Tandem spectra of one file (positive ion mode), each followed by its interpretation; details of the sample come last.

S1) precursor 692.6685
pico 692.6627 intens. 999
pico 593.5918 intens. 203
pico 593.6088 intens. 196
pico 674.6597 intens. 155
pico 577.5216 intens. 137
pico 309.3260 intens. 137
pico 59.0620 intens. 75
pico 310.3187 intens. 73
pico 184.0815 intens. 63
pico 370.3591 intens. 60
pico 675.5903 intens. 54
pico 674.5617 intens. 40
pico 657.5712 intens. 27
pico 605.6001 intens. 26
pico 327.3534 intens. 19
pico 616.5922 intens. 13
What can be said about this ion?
Likely inorganic or metal-containing ion. Eluted at 8.2 min.

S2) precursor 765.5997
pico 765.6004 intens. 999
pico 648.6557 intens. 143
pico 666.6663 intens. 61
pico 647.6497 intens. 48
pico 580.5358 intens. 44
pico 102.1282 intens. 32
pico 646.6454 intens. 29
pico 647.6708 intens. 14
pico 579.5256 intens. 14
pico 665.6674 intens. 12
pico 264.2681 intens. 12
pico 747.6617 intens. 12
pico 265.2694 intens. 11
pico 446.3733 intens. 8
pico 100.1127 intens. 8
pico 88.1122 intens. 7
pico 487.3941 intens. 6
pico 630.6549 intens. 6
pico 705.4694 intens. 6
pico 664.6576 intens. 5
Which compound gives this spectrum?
The ion is C47H82NaO6+. Another ion of the same compound would help confirm this. Eluted at 9.0 min.

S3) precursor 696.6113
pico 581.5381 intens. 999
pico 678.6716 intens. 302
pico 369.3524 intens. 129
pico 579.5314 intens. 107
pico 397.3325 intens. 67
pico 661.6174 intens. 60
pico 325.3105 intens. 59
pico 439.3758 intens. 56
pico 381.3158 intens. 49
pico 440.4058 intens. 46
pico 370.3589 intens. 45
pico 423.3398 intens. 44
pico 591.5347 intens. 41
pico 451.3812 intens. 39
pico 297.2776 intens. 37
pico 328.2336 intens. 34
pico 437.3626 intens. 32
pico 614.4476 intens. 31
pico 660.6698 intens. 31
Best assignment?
Likely inorganic or metal-containing ion. Eluted at 9.0 min.

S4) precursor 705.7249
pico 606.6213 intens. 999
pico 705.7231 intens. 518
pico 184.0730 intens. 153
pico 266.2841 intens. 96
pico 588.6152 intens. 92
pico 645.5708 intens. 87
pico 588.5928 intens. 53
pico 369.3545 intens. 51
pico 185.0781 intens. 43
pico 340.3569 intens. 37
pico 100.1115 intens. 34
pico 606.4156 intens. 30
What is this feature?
Candidate ion formulas, none certain: C46H93N2O2+, score 0.28. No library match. Eluted at 8.6 min.

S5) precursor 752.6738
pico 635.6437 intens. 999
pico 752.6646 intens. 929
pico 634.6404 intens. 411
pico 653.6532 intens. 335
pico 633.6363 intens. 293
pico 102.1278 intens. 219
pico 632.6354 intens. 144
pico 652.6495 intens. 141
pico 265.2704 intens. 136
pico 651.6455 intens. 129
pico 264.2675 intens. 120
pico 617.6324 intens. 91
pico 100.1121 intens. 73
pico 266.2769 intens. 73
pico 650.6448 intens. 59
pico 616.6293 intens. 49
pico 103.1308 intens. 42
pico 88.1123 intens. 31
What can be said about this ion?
Small ions: 102.1278 C6H16N+, 100.1121 C6H14N+. Formula: undetermined. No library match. Eluted at 8.8 min.

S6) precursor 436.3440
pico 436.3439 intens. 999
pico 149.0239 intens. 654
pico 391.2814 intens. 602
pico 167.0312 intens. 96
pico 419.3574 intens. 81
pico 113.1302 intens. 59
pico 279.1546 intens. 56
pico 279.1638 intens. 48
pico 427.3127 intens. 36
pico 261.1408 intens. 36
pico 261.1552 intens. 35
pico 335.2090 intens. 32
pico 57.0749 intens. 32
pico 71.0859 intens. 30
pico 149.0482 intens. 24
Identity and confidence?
Ion formula probably C26H46NO4+. This scan alone may not settle the call. Eluted at 8.1 min.

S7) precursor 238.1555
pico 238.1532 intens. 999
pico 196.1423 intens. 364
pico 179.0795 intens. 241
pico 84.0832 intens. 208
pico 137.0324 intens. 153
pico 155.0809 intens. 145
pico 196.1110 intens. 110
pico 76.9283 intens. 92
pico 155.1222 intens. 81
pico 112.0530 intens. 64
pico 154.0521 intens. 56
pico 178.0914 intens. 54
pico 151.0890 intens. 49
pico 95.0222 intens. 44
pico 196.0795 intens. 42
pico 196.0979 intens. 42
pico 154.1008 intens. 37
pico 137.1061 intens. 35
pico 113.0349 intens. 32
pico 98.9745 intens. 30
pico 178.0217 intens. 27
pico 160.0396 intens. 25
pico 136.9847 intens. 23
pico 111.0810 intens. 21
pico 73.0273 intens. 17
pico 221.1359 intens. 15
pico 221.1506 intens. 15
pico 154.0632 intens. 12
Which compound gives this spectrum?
Small ions: 113.0349 C4H5N2O2+, 111.0810 C7H11O+. Formula: undetermined. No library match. Eluted at 8.6 min.

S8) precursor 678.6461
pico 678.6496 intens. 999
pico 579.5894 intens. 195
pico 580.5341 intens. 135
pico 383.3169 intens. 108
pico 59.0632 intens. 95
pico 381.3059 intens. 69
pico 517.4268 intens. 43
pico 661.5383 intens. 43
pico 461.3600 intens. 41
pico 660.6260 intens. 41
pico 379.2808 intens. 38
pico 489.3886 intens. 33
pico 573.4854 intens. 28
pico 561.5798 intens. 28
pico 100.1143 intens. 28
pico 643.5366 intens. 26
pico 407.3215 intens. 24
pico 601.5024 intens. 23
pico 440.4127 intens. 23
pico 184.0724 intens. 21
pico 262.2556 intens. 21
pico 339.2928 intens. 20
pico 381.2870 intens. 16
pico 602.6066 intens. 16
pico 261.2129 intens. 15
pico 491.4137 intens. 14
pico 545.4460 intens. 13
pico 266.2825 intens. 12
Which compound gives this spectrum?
Likely inorganic or metal-containing ion. This scan alone may not settle the call. Eluted at 8.1 min.

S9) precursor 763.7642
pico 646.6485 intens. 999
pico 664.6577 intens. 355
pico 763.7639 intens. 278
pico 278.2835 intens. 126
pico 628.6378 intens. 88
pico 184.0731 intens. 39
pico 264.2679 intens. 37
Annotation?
C49H99N2O3+; most likely C49H95NO3 as [M+NH4]+. No structure assigned. Eluted at 9.0 min.
Peaks: 278.2835 = C19H36N+; 646.6485 = C43H84NO2+; 664.6577 = C43H86NO3+ (loss of C6H13N); 763.7639 = precursor

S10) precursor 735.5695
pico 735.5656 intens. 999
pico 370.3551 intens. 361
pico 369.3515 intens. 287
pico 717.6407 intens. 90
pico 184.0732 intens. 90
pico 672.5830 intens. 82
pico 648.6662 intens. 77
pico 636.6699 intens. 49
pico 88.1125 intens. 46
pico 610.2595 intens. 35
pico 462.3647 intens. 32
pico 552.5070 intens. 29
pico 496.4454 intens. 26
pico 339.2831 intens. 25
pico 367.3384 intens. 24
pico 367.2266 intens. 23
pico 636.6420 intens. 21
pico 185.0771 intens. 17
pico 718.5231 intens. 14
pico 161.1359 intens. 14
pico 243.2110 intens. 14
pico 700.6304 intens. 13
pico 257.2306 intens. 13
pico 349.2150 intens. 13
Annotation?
The ion is C49H76NaO3+. Another ion of the same compound would help confirm this. Eluted at 9.1 min.

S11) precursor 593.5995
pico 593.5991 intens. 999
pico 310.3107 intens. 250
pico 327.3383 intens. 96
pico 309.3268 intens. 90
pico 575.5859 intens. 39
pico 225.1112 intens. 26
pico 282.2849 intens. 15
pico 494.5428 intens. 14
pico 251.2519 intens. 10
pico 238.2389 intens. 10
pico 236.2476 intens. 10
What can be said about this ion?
[M+H]+ of C38H76N2O2; probably CCCCCCCCCCCCCCCCCC(=O)NCCNC(=O)CCCCCCCCCCCCCCCCC or a near isomer. Class: Fatty Acyls. Eluted at 8.2 min.
Ranked candidates for C38H76N2O2 [M+H]+: CCCCCCCCCCCCCCCCCC(=O)NCCNC(=O)CCCCCCCCCCCCCCCCC, p=73%; none of these, p=27%
Peaks: 309.3268 = C20H41N2+; 310.3107 = C20H40NO+; 327.3383 = C20H43N2O+; 575.5859 = C38H75N2O+ (loss of H2O); 593.5991 = precursor

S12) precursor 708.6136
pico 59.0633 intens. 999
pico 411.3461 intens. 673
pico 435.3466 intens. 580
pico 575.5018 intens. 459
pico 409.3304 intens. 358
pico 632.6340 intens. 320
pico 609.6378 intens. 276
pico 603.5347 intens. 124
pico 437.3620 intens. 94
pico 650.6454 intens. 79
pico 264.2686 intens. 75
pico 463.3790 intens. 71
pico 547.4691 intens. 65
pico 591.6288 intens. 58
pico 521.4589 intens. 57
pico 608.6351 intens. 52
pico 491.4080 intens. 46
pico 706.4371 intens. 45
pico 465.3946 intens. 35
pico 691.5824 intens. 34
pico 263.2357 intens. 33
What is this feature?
The ion is C43H82NO6+. Class: Glycerolipids. Eluted at 8.9 min.
Peaks: 264.2686 = C18H34N+; 409.3304 = C25H45O4+; 411.3461 = C25H47O4+; 435.3466 = C27H47O4+; 437.3620 = C27H49O4+; 463.3790 = C29H51O4+; 491.4080 = C31H55O4+; 521.4589 = C33H61O4+; 575.5018 = C37H67O4+; 603.5347 = C39H71O4+; 608.6351 = C40H82NO2+ (loss of C3O4)

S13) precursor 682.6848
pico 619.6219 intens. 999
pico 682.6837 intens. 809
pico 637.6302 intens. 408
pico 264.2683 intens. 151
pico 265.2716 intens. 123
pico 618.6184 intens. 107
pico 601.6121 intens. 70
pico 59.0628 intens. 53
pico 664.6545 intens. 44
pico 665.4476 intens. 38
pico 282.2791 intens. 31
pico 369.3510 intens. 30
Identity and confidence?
Candidate ion formulas, none certain: C47H88NO+, score 0.80. If C47H88NO+: assigned ions: 637.6302 C45H81O+, 619.6219 C45H79+, 264.2683 C18H34N+. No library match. Eluted at 8.6 min.

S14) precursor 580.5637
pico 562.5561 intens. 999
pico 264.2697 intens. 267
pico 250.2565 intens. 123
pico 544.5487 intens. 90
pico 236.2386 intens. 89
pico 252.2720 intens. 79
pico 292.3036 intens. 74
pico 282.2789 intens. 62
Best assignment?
Tentatively the lipid Cer 37:1;O2 (C37H73NO3, [M+H]+). Eluted at 7.7 min.
Peaks: 236.2386 = C16H30N+; 264.2697 = C18H34N+; 282.2789 = C18H36NO+; 544.5487 = C37H70NO+ (loss of 2 H2O); 562.5561 = C37H72NO2+ (loss of H2O)

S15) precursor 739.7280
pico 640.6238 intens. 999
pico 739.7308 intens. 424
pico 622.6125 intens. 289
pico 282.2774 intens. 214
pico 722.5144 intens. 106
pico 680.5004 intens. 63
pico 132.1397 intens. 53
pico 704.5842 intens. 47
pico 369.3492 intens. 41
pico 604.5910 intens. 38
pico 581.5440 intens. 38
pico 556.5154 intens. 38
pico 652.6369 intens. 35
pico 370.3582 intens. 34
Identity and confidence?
Candidate ion formulas, none certain: C46H95N2O4+, score 0.16. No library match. Eluted at 8.2 min.

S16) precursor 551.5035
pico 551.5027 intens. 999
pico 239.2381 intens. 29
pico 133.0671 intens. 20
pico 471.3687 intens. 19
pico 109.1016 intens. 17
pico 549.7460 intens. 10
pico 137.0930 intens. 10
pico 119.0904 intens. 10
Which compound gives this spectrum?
Ion formula probably C35H67O4+. Eluted at 7.8 min.

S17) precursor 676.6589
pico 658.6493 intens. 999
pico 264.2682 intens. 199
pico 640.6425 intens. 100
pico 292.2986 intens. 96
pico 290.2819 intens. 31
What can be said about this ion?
Tentatively the lipid Cer 44:2;O2 (C44H85NO3, [M+H]+). Eluted at 8.9 min.
Peaks: 264.2682 = C18H34N+; 292.2986 = C20H38N+; 640.6425 = C44H82NO+ (loss of 2 H2O); 658.6493 = C44H84NO2+ (loss of H2O)

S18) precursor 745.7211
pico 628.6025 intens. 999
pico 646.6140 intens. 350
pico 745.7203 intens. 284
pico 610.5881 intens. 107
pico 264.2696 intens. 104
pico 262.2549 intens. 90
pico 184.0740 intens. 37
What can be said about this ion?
Candidate ion formulas, none certain: C48H93N2O3+, score 0.16. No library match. Eluted at 8.1 min.

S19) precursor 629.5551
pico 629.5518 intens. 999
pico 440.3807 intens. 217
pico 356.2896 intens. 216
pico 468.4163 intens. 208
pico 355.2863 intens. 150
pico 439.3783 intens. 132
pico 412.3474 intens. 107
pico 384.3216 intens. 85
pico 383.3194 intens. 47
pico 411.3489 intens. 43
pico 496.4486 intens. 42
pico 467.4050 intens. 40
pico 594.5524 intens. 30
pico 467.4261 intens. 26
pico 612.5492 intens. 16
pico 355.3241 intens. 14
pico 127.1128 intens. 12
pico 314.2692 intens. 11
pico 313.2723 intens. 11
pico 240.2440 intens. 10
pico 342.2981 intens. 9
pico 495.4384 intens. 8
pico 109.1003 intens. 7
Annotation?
The ion is C37H74NO6+. The selected precursor is its M+1 isotope peak. Eluted at 8.2 min.

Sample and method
Run type: pooled QC
Method: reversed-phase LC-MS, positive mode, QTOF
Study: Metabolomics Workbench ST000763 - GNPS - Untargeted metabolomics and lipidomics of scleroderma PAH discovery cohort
